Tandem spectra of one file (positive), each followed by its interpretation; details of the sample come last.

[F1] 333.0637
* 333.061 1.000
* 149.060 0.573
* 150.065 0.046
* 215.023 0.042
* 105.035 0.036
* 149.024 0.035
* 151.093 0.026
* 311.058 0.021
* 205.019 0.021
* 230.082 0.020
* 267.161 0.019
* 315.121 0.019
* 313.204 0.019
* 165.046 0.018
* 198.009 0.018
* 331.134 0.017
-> Likely Sulfadimethoxine, COc1cc(NS(=O)(=O)c2ccc(N)cc2)nc(OC)n1 (C12H14N4O4S, [M+Na]+). Likely class: Benzene and substituted derivatives. Another ion of the same compound would help confirm this. RT 3.4 min.
Assigned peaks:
- m/z 149.024 C8H5O3+ loss of C4H9N4NaOS
- m/z 149.060 C9H9O2+ loss of C3H5N4NaO2S
- m/z 333.061 C12H14N4NaO4S+ precursor

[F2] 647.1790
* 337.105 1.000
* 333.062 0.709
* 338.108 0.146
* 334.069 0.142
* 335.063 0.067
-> Tentative formulas, best first: C27H35O18+ (score 0.49, explains 96%). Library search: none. RT 3.4 min.

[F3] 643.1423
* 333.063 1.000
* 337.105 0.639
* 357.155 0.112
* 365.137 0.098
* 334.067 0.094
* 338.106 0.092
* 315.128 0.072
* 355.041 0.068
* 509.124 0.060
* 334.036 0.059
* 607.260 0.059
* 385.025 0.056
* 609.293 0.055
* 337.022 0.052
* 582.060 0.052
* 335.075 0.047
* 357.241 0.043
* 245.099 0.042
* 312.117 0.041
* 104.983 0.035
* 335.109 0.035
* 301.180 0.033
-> Tentatively Sulfadimethoxine, COc1cc(NS(=O)(=O)c2ccc(N)cc2)nc(OC)n1 (C12H14N4O4S, [2M+Na]+). Another ion of the same compound would help confirm this. RT 3.5 min.

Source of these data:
Instrument: maXis
Run type: pooled QC
Method: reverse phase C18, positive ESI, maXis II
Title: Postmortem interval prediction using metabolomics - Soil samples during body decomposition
